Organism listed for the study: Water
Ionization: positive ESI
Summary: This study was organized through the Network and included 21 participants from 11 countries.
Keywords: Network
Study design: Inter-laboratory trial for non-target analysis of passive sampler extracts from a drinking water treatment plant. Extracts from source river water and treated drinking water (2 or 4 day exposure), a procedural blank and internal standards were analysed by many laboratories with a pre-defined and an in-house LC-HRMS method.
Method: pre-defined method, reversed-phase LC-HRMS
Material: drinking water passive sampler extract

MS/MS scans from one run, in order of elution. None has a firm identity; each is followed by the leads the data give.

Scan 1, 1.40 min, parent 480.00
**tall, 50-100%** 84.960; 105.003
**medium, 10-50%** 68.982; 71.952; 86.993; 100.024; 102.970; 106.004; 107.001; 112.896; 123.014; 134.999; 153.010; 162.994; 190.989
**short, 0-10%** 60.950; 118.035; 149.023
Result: Likely inorganic or metal-containing ion. This scan alone may not settle the call.

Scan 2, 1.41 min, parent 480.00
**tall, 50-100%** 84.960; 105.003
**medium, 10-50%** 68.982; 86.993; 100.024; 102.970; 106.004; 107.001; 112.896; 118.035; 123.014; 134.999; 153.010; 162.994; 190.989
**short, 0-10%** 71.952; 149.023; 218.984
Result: Likely inorganic or metal-containing ion. This scan alone may not settle the call.

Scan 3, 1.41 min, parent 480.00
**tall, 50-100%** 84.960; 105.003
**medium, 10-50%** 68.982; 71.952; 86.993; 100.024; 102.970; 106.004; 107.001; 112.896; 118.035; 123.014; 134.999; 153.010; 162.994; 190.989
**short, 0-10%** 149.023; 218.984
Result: Likely inorganic or metal-containing ion. This scan alone may not settle the call.

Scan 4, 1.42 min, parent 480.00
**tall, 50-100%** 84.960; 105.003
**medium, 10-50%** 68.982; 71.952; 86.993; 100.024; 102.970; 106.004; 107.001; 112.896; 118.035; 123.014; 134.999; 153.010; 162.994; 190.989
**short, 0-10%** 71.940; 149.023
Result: Likely inorganic or metal-containing ion. This scan alone may not settle the call.

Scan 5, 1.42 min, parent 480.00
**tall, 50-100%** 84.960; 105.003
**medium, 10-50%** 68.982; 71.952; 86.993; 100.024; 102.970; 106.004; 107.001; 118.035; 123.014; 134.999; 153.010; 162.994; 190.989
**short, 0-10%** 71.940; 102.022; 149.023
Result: Likely inorganic or metal-containing ion. This scan alone may not settle the call.

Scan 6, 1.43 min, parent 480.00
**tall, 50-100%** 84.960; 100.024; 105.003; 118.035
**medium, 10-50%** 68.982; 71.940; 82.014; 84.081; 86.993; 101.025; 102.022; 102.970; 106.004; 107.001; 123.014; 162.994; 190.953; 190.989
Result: Likely inorganic or metal-containing ion. This scan alone may not settle the call.

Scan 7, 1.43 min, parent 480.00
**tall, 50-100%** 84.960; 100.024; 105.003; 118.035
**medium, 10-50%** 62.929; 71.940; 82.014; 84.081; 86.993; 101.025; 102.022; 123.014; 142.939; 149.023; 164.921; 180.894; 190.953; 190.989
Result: Likely inorganic or metal-containing ion. This scan alone may not settle the call.

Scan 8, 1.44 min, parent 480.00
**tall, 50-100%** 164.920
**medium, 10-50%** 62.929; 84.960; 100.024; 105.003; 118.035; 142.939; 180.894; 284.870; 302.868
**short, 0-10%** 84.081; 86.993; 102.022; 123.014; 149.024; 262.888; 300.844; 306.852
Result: Likely inorganic or metal-containing ion.
